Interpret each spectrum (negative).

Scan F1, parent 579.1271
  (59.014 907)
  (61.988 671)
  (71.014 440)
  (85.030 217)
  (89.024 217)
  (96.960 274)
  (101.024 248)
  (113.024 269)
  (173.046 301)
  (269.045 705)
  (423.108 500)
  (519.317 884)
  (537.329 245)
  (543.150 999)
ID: Ion formula probably C27H28ClO12-. Collision energy 27.5.

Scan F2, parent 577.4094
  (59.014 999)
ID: Fragments with one fitting formula: 59.014 C2H3O2-. Formula candidates: C34H57O7- (69% of fragment height). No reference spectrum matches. Collision energy 27.5.

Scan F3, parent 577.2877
  (59.014 431) C2H3O2-
  (71.014 202) C3H3O2-
  (85.029 164) C4H5O2-
  (87.009 246) C3H3O3-
  (93.035 120) C6H5O-
  (96.960 516)
  (113.024 157) C5H5O3-
  (173.046 273) C7H9O5-
  (191.056 308) C7H11O6-
  (201.113 211) C10H17O4-
  (371.149 136)
  (403.177 120)
  (491.287 167) C24H43O10- (C3H2O3 lost)
  (533.296 999)
ID: Likely formula C27H46O13 ([M-H]-, ion C27H45O13-). Collision energy 27.5.

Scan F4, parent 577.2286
  (93.035 102) C6H5O-
  (133.030 169) C8H5O2-
  (134.037 781) C8H6O2-•
  (135.046 70) C8H7O2-
  (155.035 58) C7H7O4-
  (173.045 220) C7H9O5-
  (177.019 111) C9H5O4-
  (178.027 151) C9H6O4-•
  (192.043 659) C10H8O4-•
  (327.160 58)
  (371.149 64)
  (403.176 999)
  (404.179 74)
  (577.228 77) C29H37O12- precursor
ID: The ion is C29H37O12-. Collision energy 27.5.

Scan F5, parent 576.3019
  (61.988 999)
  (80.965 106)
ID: Formula candidates: C31H46NO7S- (100% of fragment height). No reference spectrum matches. Collision energy 27.5.

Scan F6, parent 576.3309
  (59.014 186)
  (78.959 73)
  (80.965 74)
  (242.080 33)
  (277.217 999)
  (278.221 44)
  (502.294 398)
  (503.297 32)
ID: Ion formula probably C28H51NO9P-. Collision energy 27.5.

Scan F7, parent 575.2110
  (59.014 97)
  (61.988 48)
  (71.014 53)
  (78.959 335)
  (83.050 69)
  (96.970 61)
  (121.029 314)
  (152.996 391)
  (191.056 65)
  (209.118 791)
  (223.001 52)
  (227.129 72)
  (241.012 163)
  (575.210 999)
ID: Fragments with one fitting formula: 121.029 C7H5O2-, 83.050 C5H7O-, 71.014 C3H3O2-, 59.014 C2H3O2-. No confident formula. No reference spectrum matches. Collision energy 27.5.

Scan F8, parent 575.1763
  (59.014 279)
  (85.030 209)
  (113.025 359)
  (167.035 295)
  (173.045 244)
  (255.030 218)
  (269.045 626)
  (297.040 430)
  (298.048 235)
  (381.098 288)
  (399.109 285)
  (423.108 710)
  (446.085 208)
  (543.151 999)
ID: Losses from the precursor: CH4O to 543.151. Fragments with one fitting formula: 113.025 C5H5O3-, 85.030 C4H5O2-, 59.014 C2H3O2-. Commonly read as 113.025 (hexuronic acid or hexose fragment), though other structures fit. No confident formula. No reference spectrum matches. Collision energy 27.5.

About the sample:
Species named by the depositors: Broussonetia papyrifera
Mass spectrometer: Q Exactive
Project: Reference metabolome of Broussonetia papyrifera, several tissues, redundant spectra removed
